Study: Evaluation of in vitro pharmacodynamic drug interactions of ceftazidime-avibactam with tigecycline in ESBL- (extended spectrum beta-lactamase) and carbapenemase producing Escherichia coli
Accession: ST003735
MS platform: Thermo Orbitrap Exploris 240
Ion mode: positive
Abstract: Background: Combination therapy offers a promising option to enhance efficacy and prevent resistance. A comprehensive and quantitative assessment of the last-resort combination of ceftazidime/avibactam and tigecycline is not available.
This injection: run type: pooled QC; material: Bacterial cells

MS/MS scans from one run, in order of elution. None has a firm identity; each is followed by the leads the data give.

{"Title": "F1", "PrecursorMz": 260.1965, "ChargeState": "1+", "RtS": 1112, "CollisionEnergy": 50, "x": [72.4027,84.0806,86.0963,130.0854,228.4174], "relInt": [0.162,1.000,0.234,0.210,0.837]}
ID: Ion C12H26N3O3+, likely [M+H]+ of C12H25N3O3; structure open. Class: Carboxylic acids and derivatives.
Possible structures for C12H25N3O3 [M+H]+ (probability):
- leucyllysine, CC(C)CC(N)C(=O)NC(CCCCN)C(=O)O (0.10)
- 2-amino-6-[(2-amino-4-methylpentanoyl)amino]hexanoic acid, CC(C)CC(N)C(=O)NCCCCC(N)C(=O)O (0.05)
- not listed (0.85)
Assigned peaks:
- 130.0854 C6H12NO2+
- 86.0963 C5H12N+
- 84.0806 C5H10N+

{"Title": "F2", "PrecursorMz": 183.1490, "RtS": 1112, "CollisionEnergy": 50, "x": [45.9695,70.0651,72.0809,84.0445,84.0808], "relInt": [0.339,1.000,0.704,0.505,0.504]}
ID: Ion C10H19N2O+, likely [M+H]+ of C10H18N2O; structure open. The spectrum may be mixed.
Assigned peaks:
- 84.0808 C5H10N+
- 84.0445 C4H6NO+
- 72.0809 C4H10N+
- 70.0651 C4H8N+

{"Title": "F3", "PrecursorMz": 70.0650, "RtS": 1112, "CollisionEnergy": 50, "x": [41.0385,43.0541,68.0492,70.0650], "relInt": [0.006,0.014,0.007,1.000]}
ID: Composition C4H8N+; not identified further.
Assigned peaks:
- 70.0650 C4H8N+ precursor
- 43.0541 C3H7+
- 41.0385 C3H5+

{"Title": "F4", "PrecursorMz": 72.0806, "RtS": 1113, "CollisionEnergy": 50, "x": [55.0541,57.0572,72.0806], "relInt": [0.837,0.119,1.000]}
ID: Composition C4H10N+; not identified further. Possibly formed in the source.
Assigned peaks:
- 72.0806 C4H10N+ precursor
- 55.0541 C4H7+

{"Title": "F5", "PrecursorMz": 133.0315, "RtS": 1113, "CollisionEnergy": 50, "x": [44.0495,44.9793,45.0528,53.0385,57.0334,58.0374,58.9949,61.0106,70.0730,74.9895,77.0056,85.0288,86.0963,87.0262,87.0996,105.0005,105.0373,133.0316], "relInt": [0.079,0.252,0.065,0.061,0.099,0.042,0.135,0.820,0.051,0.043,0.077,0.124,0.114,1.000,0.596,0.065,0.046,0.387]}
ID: Mass differences fit CH2O2 to 87.0262. Low-mass fragments fit 85.0288 C4H5O2+, 57.0334 C3H5O+, 53.0385 C4H5+. The spectrum may be mixed.

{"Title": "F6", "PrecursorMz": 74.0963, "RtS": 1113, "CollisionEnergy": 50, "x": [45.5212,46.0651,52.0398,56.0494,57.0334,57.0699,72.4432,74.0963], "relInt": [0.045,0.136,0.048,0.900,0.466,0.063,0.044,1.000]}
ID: Ion C4H12N+, likely [M+H]+ of C4H11N; structure open. The spectrum may be mixed.

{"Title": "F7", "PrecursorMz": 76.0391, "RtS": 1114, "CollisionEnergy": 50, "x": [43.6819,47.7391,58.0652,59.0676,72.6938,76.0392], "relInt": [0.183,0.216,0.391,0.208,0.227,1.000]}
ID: Tentative composition C2H6NO2+.

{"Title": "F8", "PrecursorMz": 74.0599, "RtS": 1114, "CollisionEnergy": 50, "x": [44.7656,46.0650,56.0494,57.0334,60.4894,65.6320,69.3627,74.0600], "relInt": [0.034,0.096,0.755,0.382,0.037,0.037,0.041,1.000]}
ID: Ion C3H8NO+, likely [M+H]+ of C3H7NO; structure open.
Possible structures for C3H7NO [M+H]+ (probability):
- Aminoacetone, CC(=O)CN (0.39)
- Propanamide, CCC(N)=O (0.09)
- 2-aminoprop-2-en-1-ol, C=C(N)CO (0.03)
- not listed (0.49)
Assigned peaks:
- 74.0600 C3H8NO+ precursor
- 57.0334 C3H5O+
- 56.0494 C3H6N+
- 46.0650 C2H8N+

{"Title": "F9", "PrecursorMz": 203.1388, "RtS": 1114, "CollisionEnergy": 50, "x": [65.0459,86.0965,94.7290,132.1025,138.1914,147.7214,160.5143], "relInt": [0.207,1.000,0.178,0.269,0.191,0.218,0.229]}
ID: Ion C9H19N2O3+, likely [M+H]+ of C9H18N2O3; structure open. Class: Carboxylic acids and derivatives.
Possible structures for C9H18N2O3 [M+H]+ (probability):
- Ala-Leu, CC(C)CC(NC(=O)C(C)N)C(=O)O (0.37)
- Ala-Ile, CCC(C)C(NC(=O)C(C)N)C(=O)O (0.06)
- Leu-ala, CC(C)CC(N)C(=O)NC(C)C(=O)O (0.04)
- not listed (0.53)
Assigned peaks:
- 132.1025 C6H14NO2+
- 86.0965 C5H12N+

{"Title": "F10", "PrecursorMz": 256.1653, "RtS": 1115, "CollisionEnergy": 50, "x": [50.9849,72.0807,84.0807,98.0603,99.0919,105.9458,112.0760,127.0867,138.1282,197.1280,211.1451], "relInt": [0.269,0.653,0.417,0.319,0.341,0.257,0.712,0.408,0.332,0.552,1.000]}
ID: Composition C12H22N3O3+; not identified further. Class: Carboxylic acids and derivatives.
Assigned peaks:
- 197.1280 C10H17N2O2+
- 138.1282 C9H16N+
- 127.0867 C6H11N2O+
- 112.0760 C6H10NO+
- 99.0919 C5H11N2+
- 98.0603 C5H8NO+
- 84.0807 C5H10N+
- 72.0807 C4H10N+

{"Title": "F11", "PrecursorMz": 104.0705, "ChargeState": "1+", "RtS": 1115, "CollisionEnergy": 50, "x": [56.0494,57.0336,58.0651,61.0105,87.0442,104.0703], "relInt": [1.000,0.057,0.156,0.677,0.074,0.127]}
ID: Ion C4H10NO2+, likely [M+H]+ of C4H9NO2; structure open.
Possible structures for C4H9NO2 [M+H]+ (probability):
- (3-aminooxetan-3-yl)methanol, NC1(CO)COC1 (0.11)
- not listed (0.89)
Assigned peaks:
- 104.0703 C4H10NO2+ precursor
- 87.0442 C4H7O2+
- 58.0651 C3H8N+
- 57.0336 C3H5O+
- 56.0494 C3H6N+

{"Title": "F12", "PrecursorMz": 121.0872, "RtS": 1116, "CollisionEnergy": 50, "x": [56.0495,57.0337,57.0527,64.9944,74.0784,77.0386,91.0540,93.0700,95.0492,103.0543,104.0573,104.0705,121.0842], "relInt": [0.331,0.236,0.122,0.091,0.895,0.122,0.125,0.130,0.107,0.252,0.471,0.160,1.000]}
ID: Low-mass fragments fit 93.0700 C7H9+, 91.0540 C7H7+, 77.0386 C6H5+, 56.0495 C3H6N+. The spectrum may be mixed.

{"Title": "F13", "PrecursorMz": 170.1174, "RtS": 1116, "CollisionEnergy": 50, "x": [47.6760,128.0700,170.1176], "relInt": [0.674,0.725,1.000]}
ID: Composition C9H16NO2+; not identified further. A better scan would help confirm this.
Assigned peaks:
- 170.1176 C9H16NO2+ precursor
- 128.0700 C6H10NO2+

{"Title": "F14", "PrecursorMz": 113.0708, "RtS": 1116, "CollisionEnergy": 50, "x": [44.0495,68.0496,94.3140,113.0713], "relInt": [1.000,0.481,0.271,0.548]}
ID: Ion C5H9N2O+, likely [M+H]+ of C5H8N2O; structure open.
Possible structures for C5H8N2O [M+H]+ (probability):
- 2,4-dimethyl-1,2-dihydroimidazol-5-one, CC1=NC(C)NC1=O (0.21)
- 3-imino-1-methylpyrrolidin-2-one, CN1CCC(=N)C1=O (0.03)
- not listed (0.76)
Assigned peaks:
- 113.0713 C5H9N2O+ precursor
- 68.0496 C4H6N+
- 44.0495 C2H6N+

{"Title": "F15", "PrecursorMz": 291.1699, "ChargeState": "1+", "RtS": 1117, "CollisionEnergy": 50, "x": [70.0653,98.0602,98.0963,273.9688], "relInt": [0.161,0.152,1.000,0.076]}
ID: Tentatively ethyl piperidinoacetylaminobenzoate, CCOC(=O)c1ccc(NC(=O)CN2CCCCC2)cc1 or a related isomer (C16H22N2O3, [M+H]+). Class: Benzene and substituted derivatives.
Possible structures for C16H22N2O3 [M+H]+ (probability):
- ethyl piperidinoacetylaminobenzoate, CCOC(=O)c1ccc(NC(=O)CN2CCCCC2)cc1 (0.42)
- CN1CCCCC1C(=O)NC(Cc1ccccc1)C(=O)O (0.05)
- not listed (0.53)
Assigned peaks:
- 98.0963 C6H12N+
- 98.0602 C5H8NO+
- 70.0653 C4H8N+

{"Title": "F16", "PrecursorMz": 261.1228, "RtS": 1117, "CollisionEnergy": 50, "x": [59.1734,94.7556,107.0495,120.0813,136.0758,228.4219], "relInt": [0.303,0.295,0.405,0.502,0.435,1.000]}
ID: Composition C14H17N2O3+; not identified further. Much of the strong signal is not assigned to this ion.

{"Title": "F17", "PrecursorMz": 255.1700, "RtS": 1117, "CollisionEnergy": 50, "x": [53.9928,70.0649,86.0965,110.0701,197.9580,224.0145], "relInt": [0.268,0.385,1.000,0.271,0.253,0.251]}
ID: Tentative composition C13H23N2O3+.
Assigned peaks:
- 86.0965 C5H12N+
- 70.0649 C4H8N+

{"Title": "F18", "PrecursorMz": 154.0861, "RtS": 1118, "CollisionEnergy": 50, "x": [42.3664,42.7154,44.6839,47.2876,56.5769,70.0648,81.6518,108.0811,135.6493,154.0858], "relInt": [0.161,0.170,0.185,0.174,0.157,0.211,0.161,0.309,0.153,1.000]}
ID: Composition C8H12NO2+; not identified further. A better scan would help confirm this.

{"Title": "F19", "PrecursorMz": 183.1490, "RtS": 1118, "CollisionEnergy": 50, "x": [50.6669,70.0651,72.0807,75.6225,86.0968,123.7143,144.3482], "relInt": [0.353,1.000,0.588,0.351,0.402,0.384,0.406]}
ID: Composition C10H19N2O+; not identified further. Class: Carboxylic acids and derivatives. The spectrum may be mixed.
Assigned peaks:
- 86.0968 C5H12N+
- 72.0807 C4H10N+
- 70.0651 C4H8N+
